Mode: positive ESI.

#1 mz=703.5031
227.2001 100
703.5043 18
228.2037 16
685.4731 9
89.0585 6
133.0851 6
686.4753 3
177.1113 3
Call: Ion formula probably C34H72NO13+. The selected precursor is its M+1 isotope peak. Observed at 6.3 min.

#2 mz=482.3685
227.2004 100 C14H27O2+
228.2035 16
465.3423 15 C24H49O8+ loss of NH3
482.3668 8 C24H52NO8+ (precursor)
466.3461 4
133.0853 3
89.0594 3
Call: [M+NH4]+ of C24H48O8; probably CCCCCCCCCCCC(=O)OCCOCCOCCOCCOCCOCCO or a near isomer. Class: Fatty Acyls. Observed at 6.4 min.
Ranked candidates for C24H48O8 [M+NH4]+: CCCCCCCCCCCC(=O)OCCOCCOCCOCCOCCOCCO, p=0.77; none of these, p=0.23

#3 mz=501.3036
501.3022 100 C24H46NaO9+ (precursor)
319.1374 4
443.2977 3
275.1070 1
247.2095 1
227.1990 1 C14H27O2+
124.0776 1
457.2797 1
485.3474 1
433.2574 1
Call: Ion formula probably C24H46NaO9+. Observed at 6.4 min.
Ranked candidates for C24H46O9 [M+Na]+: CCCCCCCCCCCC(=O)OCCOCCOCCOCCOCCOCC(=O)O, p=0.17; none of these, p=0.83

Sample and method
Organism or sample type: Homo sapiens
MS platform: maXis
Study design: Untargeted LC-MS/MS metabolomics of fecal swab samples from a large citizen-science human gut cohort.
This injection: extract: 90% ethanol, resuspended in 50% methanol; material: feces; clinical group: healthy
Project: AmericanGut3K dataset
